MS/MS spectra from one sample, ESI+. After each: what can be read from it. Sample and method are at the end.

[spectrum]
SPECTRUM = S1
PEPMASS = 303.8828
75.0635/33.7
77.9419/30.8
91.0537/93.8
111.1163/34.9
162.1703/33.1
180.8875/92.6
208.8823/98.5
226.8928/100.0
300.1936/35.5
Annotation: Likely inorganic or metal-containing ion. The spectrum may be mixed. tR 691 s. Energy setting: 35.

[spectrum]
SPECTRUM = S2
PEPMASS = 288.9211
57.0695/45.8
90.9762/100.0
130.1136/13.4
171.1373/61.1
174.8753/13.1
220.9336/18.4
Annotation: No confident formula. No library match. tR 691 s. Energy setting: 35.

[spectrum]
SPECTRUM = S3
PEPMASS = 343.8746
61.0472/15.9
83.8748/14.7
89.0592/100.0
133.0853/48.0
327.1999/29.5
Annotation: No confident formula. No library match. The spectrum may be mixed. tR 692 s. Energy setting: 35.

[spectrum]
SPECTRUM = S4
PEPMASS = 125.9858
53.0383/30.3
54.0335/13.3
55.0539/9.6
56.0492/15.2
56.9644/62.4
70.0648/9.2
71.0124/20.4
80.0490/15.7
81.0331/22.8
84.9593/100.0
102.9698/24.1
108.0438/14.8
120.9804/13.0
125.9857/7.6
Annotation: Probably not a sample metabolite as such: calcium adduct ion, CaC3H4NO2+. The spectrum may be mixed. tR 692 s. Energy setting: 35.

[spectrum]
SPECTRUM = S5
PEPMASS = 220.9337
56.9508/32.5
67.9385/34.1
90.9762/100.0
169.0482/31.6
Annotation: Likely inorganic or metal-containing ion. tR 692 s. Energy setting: 35.

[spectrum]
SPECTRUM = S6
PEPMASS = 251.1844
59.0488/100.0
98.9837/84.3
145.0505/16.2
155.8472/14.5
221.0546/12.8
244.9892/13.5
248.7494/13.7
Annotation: Tentative composition C12H27O5+. A better scan would help confirm this. Much of the strong signal is not assigned to this ion. tR 692 s. Energy setting: 35.

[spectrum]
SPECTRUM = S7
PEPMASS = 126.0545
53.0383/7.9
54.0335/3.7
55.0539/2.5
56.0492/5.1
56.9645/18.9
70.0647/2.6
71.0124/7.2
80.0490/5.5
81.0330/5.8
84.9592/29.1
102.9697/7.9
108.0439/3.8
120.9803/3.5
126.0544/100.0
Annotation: C6H8NO2+; most likely C6H7NO2 as [M+H]+. No structure assigned. tR 693 s. Energy setting: 35.

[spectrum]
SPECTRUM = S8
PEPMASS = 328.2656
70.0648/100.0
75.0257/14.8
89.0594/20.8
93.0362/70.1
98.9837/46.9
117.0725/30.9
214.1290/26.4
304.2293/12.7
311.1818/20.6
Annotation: Tentative composition C19H38NOS+. Another ion of the same compound would help confirm this. The spectrum may be mixed. tR 693 s. Energy setting: 35.
Fragment ions: 117.0725 = C6H13S+; 93.0362 = C3H9OS+; 75.0257 = C3H7S+; 70.0648 = C4H8N+

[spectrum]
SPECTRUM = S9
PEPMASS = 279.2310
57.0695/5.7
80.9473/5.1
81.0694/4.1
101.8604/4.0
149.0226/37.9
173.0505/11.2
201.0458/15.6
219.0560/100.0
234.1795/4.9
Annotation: The ion is C18H31O2+. Another ion of the same compound would help confirm this. Much of the strong signal is not assigned to this ion. The spectrum may be mixed. tR 693 s. Energy setting: 35.

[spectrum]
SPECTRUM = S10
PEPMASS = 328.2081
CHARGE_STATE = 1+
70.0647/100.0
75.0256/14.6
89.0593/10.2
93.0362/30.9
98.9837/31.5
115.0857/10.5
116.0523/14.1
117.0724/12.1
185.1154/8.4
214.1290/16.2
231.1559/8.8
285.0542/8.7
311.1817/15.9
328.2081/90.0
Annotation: [M+H]+ of C13H25N7O3; a weak lead is NC(=O)CNC(=O)C(CCCN=C(N)N)NC(=O)C1CCCN1 or something close to it. Class: Polypeptides. A better scan would help confirm this. tR 693 s. Energy setting: 35.
Fragment ions: 328.2081 = precursor; 311.1817 = C13H23N6O3+; 231.1559 = C8H19N6O2+; 214.1290 = C8H16N5O2+; 115.0857 = C5H11N2O+; 70.0647 = C4H8N+
Chance of each structure for C13H25N7O3 [M+H]+: 0.32 NC(=O)CNC(=O)C(CCCN=C(N)N)NC(=O)C1CCCN1; 0.68 none of these

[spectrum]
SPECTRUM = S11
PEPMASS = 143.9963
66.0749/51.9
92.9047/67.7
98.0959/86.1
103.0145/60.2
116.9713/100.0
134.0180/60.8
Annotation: Likely inorganic or metal-containing ion. A better scan would help confirm this. tR 694 s. Energy setting: 35.

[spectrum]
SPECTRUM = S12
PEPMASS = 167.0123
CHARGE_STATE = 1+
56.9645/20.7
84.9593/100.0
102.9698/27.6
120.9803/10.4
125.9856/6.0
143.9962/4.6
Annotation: Probably not a sample metabolite as such: calcium adduct ion, CaC5H7N2O2+. tR 694 s. Energy setting: 35.

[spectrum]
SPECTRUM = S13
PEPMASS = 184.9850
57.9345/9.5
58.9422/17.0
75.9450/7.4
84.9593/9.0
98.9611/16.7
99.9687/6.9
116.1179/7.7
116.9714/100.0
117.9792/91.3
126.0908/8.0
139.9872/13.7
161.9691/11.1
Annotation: Likely inorganic or metal-containing ion. tR 694 s. Energy setting: 35.

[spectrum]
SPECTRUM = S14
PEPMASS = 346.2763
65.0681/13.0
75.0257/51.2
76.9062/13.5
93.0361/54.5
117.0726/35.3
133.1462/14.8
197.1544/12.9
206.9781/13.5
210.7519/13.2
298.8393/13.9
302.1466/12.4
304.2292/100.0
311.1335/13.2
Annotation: Tentative composition C19H40NO2S+. A better scan would help confirm this. tR 694 s. Energy setting: 35.
Fragment ions: 304.2292 = C16H34NO2S+; 117.0726 = C6H13S+; 93.0361 = C3H9OS+; 75.0257 = C3H7S+

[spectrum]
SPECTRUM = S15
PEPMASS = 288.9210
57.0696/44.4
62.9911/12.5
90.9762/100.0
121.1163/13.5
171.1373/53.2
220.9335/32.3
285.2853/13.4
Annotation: No confident formula. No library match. tR 694 s. Energy setting: 35.

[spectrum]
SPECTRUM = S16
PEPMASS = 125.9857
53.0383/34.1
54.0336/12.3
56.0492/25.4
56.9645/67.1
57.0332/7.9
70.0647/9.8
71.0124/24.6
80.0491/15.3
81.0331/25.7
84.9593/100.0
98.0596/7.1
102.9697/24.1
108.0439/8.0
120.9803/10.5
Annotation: No confident formula. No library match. The spectrum may be mixed. tR 695 s. Energy setting: 35.

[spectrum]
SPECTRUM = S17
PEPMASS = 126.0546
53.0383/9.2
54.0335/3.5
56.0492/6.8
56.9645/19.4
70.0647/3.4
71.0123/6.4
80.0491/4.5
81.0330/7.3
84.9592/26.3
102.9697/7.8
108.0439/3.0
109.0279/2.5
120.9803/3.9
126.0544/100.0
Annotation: C6H8NO2+; most likely C6H7NO2 as [M+H]+. No structure assigned. tR 695 s. Energy setting: 35.

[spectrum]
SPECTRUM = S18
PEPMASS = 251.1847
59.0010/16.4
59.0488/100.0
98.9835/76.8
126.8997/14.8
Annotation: The ion is C12H27O5+. A better scan would help confirm this. Much of the strong signal is not assigned to this ion. The spectrum may be mixed. tR 696 s. Energy setting: 35.

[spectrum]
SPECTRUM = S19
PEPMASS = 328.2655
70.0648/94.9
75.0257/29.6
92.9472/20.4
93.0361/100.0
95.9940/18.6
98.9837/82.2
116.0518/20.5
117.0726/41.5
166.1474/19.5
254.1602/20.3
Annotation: Tentative composition C19H38NOS+. Another ion of the same compound would help confirm this. The spectrum may be mixed. tR 696 s. Energy setting: 35.
Fragment ions: 117.0726 = C6H13S+; 116.0518 = C5H10NS+; 93.0361 = C3H9OS+; 75.0257 = C3H7S+; 70.0648 = C4H8N+

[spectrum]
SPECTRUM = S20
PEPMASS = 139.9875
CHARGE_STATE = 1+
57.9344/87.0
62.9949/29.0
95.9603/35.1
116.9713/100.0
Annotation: Likely inorganic or metal-containing ion. tR 696 s. Energy setting: 35.

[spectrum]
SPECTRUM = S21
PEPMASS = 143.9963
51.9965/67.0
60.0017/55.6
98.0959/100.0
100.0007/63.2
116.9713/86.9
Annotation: Likely inorganic or metal-containing ion. A better scan would help confirm this. tR 697 s. Energy setting: 35.

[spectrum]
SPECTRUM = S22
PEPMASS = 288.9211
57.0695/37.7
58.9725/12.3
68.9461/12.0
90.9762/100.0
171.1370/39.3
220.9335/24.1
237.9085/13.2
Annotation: No confident formula. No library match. tR 697 s. Energy setting: 35.

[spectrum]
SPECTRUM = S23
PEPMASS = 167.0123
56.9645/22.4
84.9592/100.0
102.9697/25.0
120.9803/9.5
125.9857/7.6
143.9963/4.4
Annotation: Probably not a sample metabolite as such: calcium adduct ion, CaC5H7N2O2+. tR 697 s. Energy setting: 35.

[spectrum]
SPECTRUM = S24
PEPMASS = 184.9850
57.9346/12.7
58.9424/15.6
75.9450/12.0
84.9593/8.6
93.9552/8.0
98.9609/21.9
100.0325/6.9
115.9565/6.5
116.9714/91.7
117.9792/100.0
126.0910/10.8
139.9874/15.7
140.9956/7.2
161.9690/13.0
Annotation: Likely inorganic or metal-containing ion. tR 697 s. Energy setting: 35.

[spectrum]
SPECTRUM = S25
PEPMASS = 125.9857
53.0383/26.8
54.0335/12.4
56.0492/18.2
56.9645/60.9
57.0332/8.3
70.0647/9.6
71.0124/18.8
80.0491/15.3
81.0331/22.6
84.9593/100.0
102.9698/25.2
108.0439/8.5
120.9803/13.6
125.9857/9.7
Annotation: Probably not a sample metabolite as such: calcium adduct ion, CaC3H4NO2+. The spectrum may be mixed. tR 698 s. Energy setting: 35.

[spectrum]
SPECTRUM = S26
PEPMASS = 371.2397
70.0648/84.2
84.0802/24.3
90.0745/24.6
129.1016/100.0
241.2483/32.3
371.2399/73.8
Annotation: No confident formula. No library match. tR 698 s. Energy setting: 35.

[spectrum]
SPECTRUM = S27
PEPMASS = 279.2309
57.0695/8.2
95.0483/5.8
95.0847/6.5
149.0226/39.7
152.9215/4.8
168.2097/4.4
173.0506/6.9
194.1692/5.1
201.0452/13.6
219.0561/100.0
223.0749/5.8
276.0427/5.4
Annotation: Tentative composition C18H31O2+. Another ion of the same compound would help confirm this. The spectrum may be mixed. tR 698 s. Energy setting: 35.

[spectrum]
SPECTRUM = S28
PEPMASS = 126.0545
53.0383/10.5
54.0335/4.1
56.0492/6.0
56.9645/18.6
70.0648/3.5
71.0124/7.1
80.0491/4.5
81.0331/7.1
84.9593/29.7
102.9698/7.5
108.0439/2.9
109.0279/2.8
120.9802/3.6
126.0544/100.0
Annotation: C6H8NO2+; most likely C6H7NO2 as [M+H]+. No structure assigned. tR 698 s. Energy setting: 35.

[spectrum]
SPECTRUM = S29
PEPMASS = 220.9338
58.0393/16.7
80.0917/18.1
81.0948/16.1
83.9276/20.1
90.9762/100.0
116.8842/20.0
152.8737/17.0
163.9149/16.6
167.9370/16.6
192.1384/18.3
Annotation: Likely inorganic or metal-containing ion. tR 699 s. Energy setting: 35.

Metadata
Source: Homo sapiens
Instrument: Obitrap ID-X Tribrid
Clinical group: deceased body donor
Decomposition stage: Skeletonised
Time: 834 days post-mortem
Method: HILIC, positive ESI, metabolomics
Material: tibial bone
Dataset: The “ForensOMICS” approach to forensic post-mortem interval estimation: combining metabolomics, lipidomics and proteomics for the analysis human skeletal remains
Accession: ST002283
